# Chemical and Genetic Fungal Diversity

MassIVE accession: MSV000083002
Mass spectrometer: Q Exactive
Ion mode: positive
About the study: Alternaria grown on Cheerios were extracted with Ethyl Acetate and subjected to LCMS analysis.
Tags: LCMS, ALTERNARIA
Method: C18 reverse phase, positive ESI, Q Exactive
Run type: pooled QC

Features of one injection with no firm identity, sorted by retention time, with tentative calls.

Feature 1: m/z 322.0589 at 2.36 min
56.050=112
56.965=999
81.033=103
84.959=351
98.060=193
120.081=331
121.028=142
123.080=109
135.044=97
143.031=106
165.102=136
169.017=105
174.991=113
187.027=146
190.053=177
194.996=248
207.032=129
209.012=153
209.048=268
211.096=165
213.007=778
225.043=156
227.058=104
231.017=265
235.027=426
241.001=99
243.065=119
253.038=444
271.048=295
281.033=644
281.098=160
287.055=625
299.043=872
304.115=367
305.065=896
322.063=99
Reads as calcium adduct ion (CaC13H16NO6+).

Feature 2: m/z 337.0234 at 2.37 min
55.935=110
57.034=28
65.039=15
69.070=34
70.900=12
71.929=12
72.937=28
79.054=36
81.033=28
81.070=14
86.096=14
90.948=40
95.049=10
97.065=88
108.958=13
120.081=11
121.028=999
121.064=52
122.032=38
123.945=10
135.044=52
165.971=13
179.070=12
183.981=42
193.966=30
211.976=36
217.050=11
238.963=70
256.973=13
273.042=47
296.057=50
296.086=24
Small ions: 121.064 C8H9O+, 97.065 C6H9O+.

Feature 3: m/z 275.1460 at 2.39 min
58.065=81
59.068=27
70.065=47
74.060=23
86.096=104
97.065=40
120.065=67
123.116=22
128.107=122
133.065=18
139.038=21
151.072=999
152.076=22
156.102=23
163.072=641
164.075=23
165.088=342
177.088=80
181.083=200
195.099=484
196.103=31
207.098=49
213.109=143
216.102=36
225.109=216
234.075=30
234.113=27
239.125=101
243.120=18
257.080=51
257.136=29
Best ion formula, uncertain: C9H19N6O4+.
Chance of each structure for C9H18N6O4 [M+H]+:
  COCN(CO)c1nc(N)nc(N(CO)COC)n1 (in silico), p=0.09
  COCN(COC)c1nc(N)nc(N(CO)CO)n1, p=0.07
  COCNc1nc(NCOC)nc(N(CO)CO)n1, p=0.04
  not listed, p=0.80
Peak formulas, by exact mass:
  m/z 58.065 C3H8N+
  m/z 70.065 C4H8N+
  m/z 86.096 C5H12N+ (loss of C4H7N5O4)
  m/z 120.065 C4H10NO3+ (loss of C5H9N5O)
  m/z 163.072 C6H7N6+ (loss of C3H12O4)
  m/z 165.088 C6H9N6+ (loss of C3H10O4)
  m/z 177.088 C7H9N6+ (loss of C2H10O4)
  m/z 181.083 C6H9N6O+ (loss of C3H10O3)
  m/z 195.099 C7H11N6O+ (loss of C2H8O3)
  m/z 207.098 C8H11N6O+ (loss of CH8O3)
  m/z 213.109 C7H13N6O2+ (loss of C2H6O2)
  m/z 225.109 C8H13N6O2+ (loss of CH6O2)
  m/z 239.125 C9H15N6O2+ (loss of 2 H2O)

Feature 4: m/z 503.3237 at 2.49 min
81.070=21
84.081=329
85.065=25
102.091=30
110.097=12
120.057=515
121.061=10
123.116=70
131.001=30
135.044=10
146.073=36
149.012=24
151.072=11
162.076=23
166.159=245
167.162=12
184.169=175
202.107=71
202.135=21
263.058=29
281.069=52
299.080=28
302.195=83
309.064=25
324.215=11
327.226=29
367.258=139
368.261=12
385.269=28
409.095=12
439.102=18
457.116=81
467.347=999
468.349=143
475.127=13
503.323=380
Neutral losses: HCl to 467.347. Small ions: 166.159 C11H20N+, 123.116 C9H15+, 84.081 C5H10N+. Often a marker: 84.081 (lysine or pipecolate immonium); isomers are possible.

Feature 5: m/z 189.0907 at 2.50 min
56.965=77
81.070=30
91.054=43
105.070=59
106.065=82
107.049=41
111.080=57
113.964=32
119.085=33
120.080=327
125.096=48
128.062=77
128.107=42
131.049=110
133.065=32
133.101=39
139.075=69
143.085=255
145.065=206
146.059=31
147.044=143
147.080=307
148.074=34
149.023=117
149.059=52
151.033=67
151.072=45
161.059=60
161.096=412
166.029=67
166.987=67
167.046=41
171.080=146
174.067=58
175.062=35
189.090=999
Neutral losses: H2O to 171.080, CO to 161.096, C2H2O to 147.080, CH2O2 to 143.085. Small ions: 143.085 C11H11+, 133.101 C10H13+, 128.107 C7H14NO+, 125.096 C8H13O+, 120.080 C8H10N+, 119.085 C9H11+, 111.080 C7H11O+, 107.049 C7H7O+, 105.070 C8H9+, 91.054 C7H7+, 81.070 C6H9+. Often a marker: 120.080 (phenylalanine immonium); isomers are possible.

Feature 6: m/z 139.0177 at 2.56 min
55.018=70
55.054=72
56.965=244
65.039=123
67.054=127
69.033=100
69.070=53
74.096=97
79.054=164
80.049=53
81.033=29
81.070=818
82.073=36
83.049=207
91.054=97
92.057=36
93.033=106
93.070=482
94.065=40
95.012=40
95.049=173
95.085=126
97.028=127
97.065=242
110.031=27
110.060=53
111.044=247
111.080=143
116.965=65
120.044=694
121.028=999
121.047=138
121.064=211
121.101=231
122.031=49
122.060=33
Small ions: 65.039 C5H5+, 55.054 C4H7+.

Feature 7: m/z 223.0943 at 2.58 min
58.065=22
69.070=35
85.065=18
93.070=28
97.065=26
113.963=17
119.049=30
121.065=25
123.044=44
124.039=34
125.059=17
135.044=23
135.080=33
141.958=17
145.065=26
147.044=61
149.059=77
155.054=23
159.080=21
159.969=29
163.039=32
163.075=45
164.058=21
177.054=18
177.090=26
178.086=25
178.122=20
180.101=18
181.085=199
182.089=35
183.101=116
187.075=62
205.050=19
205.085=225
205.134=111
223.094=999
Best ion formula, uncertain: C10H16NaO4+. A better scan would help confirm this.
Peak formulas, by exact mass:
  m/z 69.070 C5H9+ (loss of C5H7NaO4)
  m/z 85.065 C5H9O+ (loss of C5H7NaO3)
  m/z 93.070 C7H9+ (loss of C3H7NaO4)
  m/z 97.065 C6H9O+ (loss of C4H7NaO3)
  m/z 119.049 C8H7O+ (loss of C2H9NaO3)
  m/z 121.065 C8H9O+ (loss of C2H7NaO3)
  m/z 123.044 C7H7O2+ (loss of C3H9NaO2)
  m/z 125.059 C7H9O2+ (loss of C3H7NaO2)
  m/z 135.044 C8H7O2+ (loss of C2H9NaO2)
  m/z 135.080 C9H11O+ (loss of CH5NaO3)
  m/z 145.065 C10H9O+ (loss of H7NaO3)
  m/z 149.059 C9H9O2+ (loss of CH7NaO2)
  m/z 163.075 C10H11O2+ (loss of H5NaO2)
  m/z 181.085 C10H13O3+ (loss of H3NaO)
  m/z 183.101 C10H15O3+ (loss of HNaO)
  m/z 223.094 C10H16NaO4+ (precursor)

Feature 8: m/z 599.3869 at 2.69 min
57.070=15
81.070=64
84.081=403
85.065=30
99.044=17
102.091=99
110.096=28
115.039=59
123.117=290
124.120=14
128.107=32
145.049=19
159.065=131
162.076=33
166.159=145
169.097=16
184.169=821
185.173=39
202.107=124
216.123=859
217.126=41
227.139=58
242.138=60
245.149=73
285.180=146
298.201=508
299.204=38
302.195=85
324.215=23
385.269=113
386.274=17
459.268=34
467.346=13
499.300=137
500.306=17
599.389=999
Best ion formula, uncertain: C31H55N2O9+.
Peak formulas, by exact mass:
  m/z 81.070 C6H9+
  m/z 84.081 C5H10N+
  m/z 102.091 C5H12NO+
  m/z 115.039 C5H7O3+
  m/z 123.117 C9H15+
  m/z 159.065 C7H11O4+
  m/z 166.159 C11H20N+
  m/z 184.169 C11H22NO+
  m/z 202.107 C9H16NO4+
  m/z 216.123 C10H18NO4+
  m/z 227.139 C11H19N2O3+
  m/z 242.138 C12H20NO4+
  m/z 245.149 C11H21N2O4+
  m/z 285.180 C14H25N2O4+
  m/z 298.201 C16H28NO4+
  m/z 302.195 C15H28NO5+
  m/z 385.269 C20H37N2O5+
  m/z 499.300 C25H43N2O8+ (loss of C6H12O)
  m/z 599.389 C31H55N2O9+ (precursor)

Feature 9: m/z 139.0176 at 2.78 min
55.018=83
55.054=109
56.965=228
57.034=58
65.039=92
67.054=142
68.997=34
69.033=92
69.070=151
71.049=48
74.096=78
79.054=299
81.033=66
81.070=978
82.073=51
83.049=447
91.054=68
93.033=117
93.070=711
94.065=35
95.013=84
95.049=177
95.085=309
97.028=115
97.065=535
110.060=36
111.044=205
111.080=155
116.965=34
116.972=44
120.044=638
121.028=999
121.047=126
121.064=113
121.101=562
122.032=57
Small ions: 65.039 C5H5+, 57.034 C3H5O+, 55.054 C4H7+.

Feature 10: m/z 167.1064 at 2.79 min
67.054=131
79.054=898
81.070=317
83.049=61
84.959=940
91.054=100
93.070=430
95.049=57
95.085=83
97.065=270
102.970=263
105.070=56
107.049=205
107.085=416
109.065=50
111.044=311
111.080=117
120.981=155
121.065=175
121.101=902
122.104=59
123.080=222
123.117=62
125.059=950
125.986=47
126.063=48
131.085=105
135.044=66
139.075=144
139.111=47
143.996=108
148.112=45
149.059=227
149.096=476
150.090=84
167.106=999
C10H15O2+; most likely C10H14O2 as [M+H]+. No structure assigned.
Chance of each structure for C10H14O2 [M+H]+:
  Perillic acid, C=C(C)C1CC=C(C(=O)O)CC1, p=0.20
  myrtenic acid, CC1(C)C2CC=C(C(=O)O)C1C2, p=0.06
  not listed, p=0.74
Peak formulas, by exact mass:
  m/z 67.054 C5H7+ (loss of C5H8O2)
  m/z 79.054 C6H7+ (loss of C4H8O2)
  m/z 81.070 C6H9+ (loss of C4H6O2)
  m/z 83.049 C5H7O+ (loss of C5H8O)
  m/z 91.054 C7H7+ (loss of C3H8O2)
  m/z 93.070 C7H9+ (loss of C3H6O2)
  m/z 95.049 C6H7O+ (loss of C4H8O)
  m/z 95.085 C7H11+ (loss of C3H4O2)
  m/z 97.065 C6H9O+ (loss of C4H6O)
  m/z 105.070 C8H9+ (loss of C2H6O2)
  m/z 107.049 C7H7O+ (loss of C3H8O)
  m/z 107.085 C8H11+ (loss of C2H4O2)
  m/z 109.065 C7H9O+ (loss of C3H6O)
  m/z 111.044 C6H7O2+ (loss of C4H8)
  m/z 111.080 C7H11O+ (loss of C3H4O)
  m/z 121.065 C8H9O+ (loss of C2H6O)
  m/z 121.101 C9H13+ (loss of CH2O2)
  m/z 123.080 C8H11O+ (loss of C2H4O)
  m/z 123.117 C9H15+ (loss of CO2)
  m/z 125.059 C7H9O2+ (loss of C3H6)
  m/z 131.085 C10H11+ (loss of 2 H2O)
  m/z 139.075 C8H11O2+ (loss of C2H4)
  m/z 139.111 C9H15O+ (loss of CO)
  m/z 149.096 C10H13O+ (loss of H2O)
  m/z 167.106 C10H15O2+ (precursor)

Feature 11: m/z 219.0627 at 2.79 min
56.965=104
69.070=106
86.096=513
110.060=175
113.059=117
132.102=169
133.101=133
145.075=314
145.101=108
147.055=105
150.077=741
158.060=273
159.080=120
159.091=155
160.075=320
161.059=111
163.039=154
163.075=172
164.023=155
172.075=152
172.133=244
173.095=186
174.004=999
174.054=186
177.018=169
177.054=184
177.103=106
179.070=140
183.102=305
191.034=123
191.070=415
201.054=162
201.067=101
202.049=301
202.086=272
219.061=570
Neutral losses: C2H7N to 174.004. Small ions: 145.075 C9H9N2+, 113.059 C6H9O2+, 110.060 C6H8NO+, 86.096 C5H12N+, 69.070 C5H9+. Often a marker: 86.096 (leucine or isoleucine immonium); isomers are possible.

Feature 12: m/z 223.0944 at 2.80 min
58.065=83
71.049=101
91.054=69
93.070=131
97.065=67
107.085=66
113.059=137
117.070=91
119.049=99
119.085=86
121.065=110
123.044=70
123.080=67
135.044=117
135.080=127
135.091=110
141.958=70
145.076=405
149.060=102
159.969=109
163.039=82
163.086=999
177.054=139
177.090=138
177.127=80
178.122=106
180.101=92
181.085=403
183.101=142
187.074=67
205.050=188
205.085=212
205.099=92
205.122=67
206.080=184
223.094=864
Best ion formula, uncertain: C10H16NaO4+. A better scan would help confirm this.

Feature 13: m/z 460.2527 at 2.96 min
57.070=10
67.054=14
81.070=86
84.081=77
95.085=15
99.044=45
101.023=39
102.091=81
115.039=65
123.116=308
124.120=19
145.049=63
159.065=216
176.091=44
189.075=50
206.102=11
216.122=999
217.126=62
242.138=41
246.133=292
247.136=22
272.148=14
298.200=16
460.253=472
Best ion formula, uncertain: C22H38NO9+.
Peak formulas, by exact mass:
  m/z 81.070 C6H9+
  m/z 84.081 C5H10N+
  m/z 99.044 C5H7O2+
  m/z 102.091 C5H12NO+
  m/z 115.039 C5H7O3+
  m/z 123.116 C9H15+
  m/z 145.049 C6H9O4+
  m/z 159.065 C7H11O4+
  m/z 176.091 C7H14NO4+
  m/z 189.075 C8H13O5+
  m/z 216.122 C10H18NO4+
  m/z 242.138 C12H20NO4+
  m/z 246.133 C11H20NO5+
  m/z 460.253 C22H38NO9+ (precursor)

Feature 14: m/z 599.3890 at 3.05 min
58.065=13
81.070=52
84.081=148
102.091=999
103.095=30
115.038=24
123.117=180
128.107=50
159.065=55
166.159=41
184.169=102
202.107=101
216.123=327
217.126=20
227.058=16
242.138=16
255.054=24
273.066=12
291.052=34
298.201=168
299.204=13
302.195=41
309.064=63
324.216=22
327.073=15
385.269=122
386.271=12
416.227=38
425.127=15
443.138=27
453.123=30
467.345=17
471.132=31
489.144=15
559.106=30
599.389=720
Small ions: 159.065 C7H11O4+, 123.117 C9H15+, 102.091 C5H12NO+, 84.081 C5H10N+, 81.070 C6H9+. Tentative formulas, best first: C31H55N2O9+ (score 0.46, explains 89%).

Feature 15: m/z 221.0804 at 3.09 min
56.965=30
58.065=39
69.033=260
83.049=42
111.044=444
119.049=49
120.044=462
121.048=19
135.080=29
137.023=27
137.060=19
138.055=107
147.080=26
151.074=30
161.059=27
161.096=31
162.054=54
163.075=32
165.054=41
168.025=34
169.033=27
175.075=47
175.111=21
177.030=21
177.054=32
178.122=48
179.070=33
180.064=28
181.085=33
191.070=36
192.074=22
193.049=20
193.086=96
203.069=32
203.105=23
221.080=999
Ion formula C12H13O4+; adduct and structure open.
Peak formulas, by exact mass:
  m/z 69.033 C4H5O+ (loss of C8H8O3)
  m/z 83.049 C5H7O+ (loss of C7H6O3)
  m/z 111.044 C6H7O2+ (loss of C6H6O2)
  m/z 119.049 C8H7O+ (loss of C4H6O3)
  m/z 135.080 C9H11O+ (loss of C3H2O3)
  m/z 137.023 C7H5O3+ (loss of C5H8O)
  m/z 137.060 C8H9O2+ (loss of C4H4O2)
  m/z 147.080 C10H11O+ (loss of C2H2O3)
  m/z 161.059 C10H9O2+ (loss of C2H4O2)
  m/z 163.075 C10H11O2+ (loss of C2H2O2)
  m/z 165.054 C9H9O3+ (loss of C3H4O)
  m/z 175.075 C11H11O2+ (loss of CH2O2)
  m/z 177.054 C10H9O3+ (loss of C2H4O)
  m/z 179.070 C10H11O3+ (loss of C2H2O)
  m/z 191.070 C11H11O3+ (loss of CH2O)
  m/z 193.049 C10H9O4+ (loss of C2H4)
  m/z 193.086 C11H13O3+ (loss of CO)
  m/z 203.069 C12H11O3+ (loss of H2O)
  m/z 221.080 C12H13O4+ (precursor)

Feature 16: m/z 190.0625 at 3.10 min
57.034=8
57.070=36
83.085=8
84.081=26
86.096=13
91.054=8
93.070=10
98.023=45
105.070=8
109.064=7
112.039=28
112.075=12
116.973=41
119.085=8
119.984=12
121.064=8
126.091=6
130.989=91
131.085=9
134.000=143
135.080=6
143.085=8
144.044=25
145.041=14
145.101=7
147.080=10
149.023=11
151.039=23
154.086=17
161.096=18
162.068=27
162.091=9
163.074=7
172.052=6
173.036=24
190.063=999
C8H13ClNO2+; most likely C8H12ClNO2 as [M+H]+. No structure assigned.
Peak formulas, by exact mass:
  m/z 57.034 C3H5O+ (loss of C5H8ClNO)
  m/z 57.070 C4H9+ (loss of C4H4ClNO2)
  m/z 83.085 C6H11+ (loss of C2H2ClNO2)
  m/z 84.081 C5H10N+ (loss of C3H3ClO2)
  m/z 86.096 C5H12N+ (loss of C3HClO2)
  m/z 91.054 C7H7+ (loss of CH6ClNO2)
  m/z 93.070 C7H9+ (loss of CH4ClNO2)
  m/z 98.023 C4H4NO2+ (loss of C4H9Cl)
  m/z 105.070 C8H9+ (loss of H4ClNO2)
  m/z 109.064 C7H9O+ (loss of CH4ClNO)
  m/z 112.039 C5H6NO2+ (loss of C3H7Cl)
  m/z 112.075 C6H10NO+ (loss of C2H3ClO)
  m/z 116.973 C4H2ClO2+ (loss of C4H11N)
  m/z 119.984 C3H3ClNO2+ (loss of C5H10)
  m/z 121.064 C8H9O+ (loss of H4ClNO)
  m/z 126.091 C7H12NO+ (loss of CHClO)
  m/z 130.989 C5H4ClO2+ (loss of C3H9N)
  m/z 134.000 C4H5ClNO2+ (loss of C4H8)
  m/z 145.041 C7H10ClO+ (loss of CH3NO)
  m/z 154.086 C8H12NO2+ (loss of HCl)
  m/z 162.068 C7H13ClNO+ (loss of CO)
  m/z 172.052 C8H11ClNO+ (loss of H2O)
  m/z 173.036 C8H10ClO2+ (loss of NH3)
  m/z 190.063 C8H13ClNO2+ (precursor)
